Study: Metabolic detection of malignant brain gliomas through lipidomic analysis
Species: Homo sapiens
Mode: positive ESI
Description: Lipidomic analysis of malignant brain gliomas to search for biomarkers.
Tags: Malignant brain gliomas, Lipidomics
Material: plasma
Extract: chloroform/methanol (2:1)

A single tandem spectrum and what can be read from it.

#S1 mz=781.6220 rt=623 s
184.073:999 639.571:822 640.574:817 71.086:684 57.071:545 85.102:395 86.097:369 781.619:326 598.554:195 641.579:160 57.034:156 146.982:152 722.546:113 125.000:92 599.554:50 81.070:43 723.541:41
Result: Tentative composition C43H87N2NaO6P+. A better scan would help confirm this. Confidence 0.70.
Fragment ions: 781.619: C43H87N2NaO6P+ (precursor) | 723.541: C39H77N2NaO6P+ loss of C4H10 | 722.546: C40H78NNaO6P+ loss of C3H9N | 146.982: C2H5NaO4P+ | 86.097: C5H12N+ | 85.102: C6H13+ | 81.070: C6H9+ | 71.086: C5H11+ | 57.071: C4H9+ | 57.034: C3H5O+
